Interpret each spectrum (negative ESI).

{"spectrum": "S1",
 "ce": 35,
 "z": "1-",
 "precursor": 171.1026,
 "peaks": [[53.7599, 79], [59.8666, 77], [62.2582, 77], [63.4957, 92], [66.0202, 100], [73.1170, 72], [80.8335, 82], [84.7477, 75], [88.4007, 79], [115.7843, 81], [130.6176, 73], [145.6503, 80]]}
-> Tentative composition C9H15O3-. A better scan would help confirm this. Some main peaks are unassigned, so the spectrum may be mixed. It comes off at 686 s.

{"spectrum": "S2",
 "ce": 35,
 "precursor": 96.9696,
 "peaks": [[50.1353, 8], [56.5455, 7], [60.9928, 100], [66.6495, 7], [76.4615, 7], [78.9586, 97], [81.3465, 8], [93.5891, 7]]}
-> Likely formula CH3ClO3 ([M-H]-, ion CH2ClO3-). A better scan would help confirm this. It comes off at 687 s.
Structure candidates, most likely first: chloromethanetriol, OC(O)(O)Cl as [M-H]-: 0.28 | Carbonic acid, O=C(O)O as [M+Cl]-: 0.04 | other: 0.68

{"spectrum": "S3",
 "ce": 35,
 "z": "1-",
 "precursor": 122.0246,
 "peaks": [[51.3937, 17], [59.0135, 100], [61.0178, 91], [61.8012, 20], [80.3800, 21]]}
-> Ion formula C6H4NO2-; adduct and structure open. A better scan would help confirm this. It comes off at 688 s.

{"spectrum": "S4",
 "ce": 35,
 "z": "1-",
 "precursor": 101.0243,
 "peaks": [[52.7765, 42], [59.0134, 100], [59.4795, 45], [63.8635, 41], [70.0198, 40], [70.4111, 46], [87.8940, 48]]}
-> Ion formula C4H5O3-; adduct and structure open. A better scan would help confirm this. Some main peaks are unassigned, so the spectrum may be mixed. It comes off at 688 s.

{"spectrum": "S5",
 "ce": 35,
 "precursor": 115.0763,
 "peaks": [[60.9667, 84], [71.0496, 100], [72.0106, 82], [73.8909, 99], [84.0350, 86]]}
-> Ion formula C6H11O2-; adduct and structure open. A better scan would help confirm this. Some main peaks are unassigned, so the spectrum may be mixed. The spectrum may be mixed. It comes off at 688 s.

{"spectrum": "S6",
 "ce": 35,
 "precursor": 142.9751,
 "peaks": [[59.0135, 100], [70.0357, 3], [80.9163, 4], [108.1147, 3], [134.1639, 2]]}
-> Tentative composition C2H4ClO5-. This ion alone may not settle the call. The spectrum may be mixed. It comes off at 689 s.

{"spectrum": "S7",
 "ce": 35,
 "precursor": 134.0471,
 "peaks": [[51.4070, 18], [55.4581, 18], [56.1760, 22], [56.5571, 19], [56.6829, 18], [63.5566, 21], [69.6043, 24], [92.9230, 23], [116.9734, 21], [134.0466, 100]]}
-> Tentative composition C5H4N5-. A better scan would help confirm this. Some main peaks are unassigned, so the spectrum may be mixed. It comes off at 689 s.

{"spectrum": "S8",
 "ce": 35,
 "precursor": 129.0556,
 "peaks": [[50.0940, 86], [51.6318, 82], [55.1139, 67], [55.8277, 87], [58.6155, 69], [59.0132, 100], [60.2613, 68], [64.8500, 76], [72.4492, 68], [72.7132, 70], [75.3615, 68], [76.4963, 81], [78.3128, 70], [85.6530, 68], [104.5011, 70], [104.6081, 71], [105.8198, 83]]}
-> Ion formula C6H9O3-; adduct and structure open. A better scan would help confirm this. Some main peaks are unassigned, so the spectrum may be mixed. It comes off at 690 s.

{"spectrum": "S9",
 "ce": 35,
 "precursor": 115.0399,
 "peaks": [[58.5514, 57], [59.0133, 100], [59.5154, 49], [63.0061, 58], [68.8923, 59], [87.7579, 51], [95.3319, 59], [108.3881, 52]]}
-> Ion formula C5H7O3-; adduct and structure open. A better scan would help confirm this. Some main peaks are unassigned, so the spectrum may be mixed. The spectrum may be mixed. It comes off at 690 s.

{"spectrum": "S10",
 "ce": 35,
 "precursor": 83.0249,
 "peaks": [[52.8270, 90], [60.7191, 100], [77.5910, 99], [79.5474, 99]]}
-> Ion formula C3H3N2O-; adduct and structure open. A better scan would help confirm this. Some main peaks are unassigned, so the spectrum may be mixed. It comes off at 690 s.

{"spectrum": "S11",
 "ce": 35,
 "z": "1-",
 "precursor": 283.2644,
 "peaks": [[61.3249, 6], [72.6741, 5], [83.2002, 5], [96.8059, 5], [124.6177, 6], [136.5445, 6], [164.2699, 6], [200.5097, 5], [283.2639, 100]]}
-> Ion formula C18H35O2-; adduct and structure open. A better scan would help confirm this. It comes off at 691 s.

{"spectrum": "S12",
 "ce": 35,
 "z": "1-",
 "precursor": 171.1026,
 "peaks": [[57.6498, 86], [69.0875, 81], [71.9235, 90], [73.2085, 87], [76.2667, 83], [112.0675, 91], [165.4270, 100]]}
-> Tentative composition C9H15O3-. A better scan would help confirm this. Some main peaks are unassigned, so the spectrum may be mixed. It comes off at 691 s.

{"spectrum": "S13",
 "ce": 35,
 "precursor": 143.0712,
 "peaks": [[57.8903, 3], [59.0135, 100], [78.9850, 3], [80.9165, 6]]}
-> Likely formula C7H12O3 ([M-H]-, ion C7H11O3-). The spectrum may be mixed. It comes off at 692 s.

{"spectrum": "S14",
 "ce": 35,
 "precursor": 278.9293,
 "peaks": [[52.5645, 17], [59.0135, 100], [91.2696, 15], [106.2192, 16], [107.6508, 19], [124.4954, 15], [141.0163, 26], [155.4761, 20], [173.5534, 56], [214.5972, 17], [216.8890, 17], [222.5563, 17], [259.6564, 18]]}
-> Reads as salt cluster ion (C4H6O8ClNaK-). A better scan would help confirm this. It comes off at 692 s.

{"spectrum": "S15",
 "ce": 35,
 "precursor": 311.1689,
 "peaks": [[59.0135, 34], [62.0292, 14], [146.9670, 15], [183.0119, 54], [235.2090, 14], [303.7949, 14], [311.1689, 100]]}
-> Likely formula C17H28O3S ([M-H]-, ion C17H27O3S-). A better scan would help confirm this. It comes off at 692 s.
Structure candidates for C17H28O3S [M-H]-, most likely first: 4-undecan-3-ylbenzenesulfonic acid, CCCCCCCCC(CC)c1ccc(S(=O)(=O)O)cc1: 0.05 | C11-LAS, CCCCCCC(CCCC)c1ccc(S(=O)(=O)O)cc1: 0.05 | 4-undecan-4-ylbenzenesulfonic acid, CCCCCCCC(CCC)c1ccc(S(=O)(=O)O)cc1 (in silico): 0.03 | 4-undecylbenzenesulfonic acid, CCCCCCCCCCCc1ccc(S(=O)(=O)O)cc1: 0.03 | other: 0.84

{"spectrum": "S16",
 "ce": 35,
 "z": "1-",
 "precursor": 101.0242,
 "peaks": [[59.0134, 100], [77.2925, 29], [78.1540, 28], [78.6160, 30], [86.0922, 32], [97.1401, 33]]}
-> Ion formula C4H5O3-; adduct and structure open. A better scan would help confirm this. Some main peaks are unassigned, so the spectrum may be mixed. It comes off at 694 s.

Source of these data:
Sample origin: Vibrio cholerae
Instrument: Thermo Fusion Orbitrap
Study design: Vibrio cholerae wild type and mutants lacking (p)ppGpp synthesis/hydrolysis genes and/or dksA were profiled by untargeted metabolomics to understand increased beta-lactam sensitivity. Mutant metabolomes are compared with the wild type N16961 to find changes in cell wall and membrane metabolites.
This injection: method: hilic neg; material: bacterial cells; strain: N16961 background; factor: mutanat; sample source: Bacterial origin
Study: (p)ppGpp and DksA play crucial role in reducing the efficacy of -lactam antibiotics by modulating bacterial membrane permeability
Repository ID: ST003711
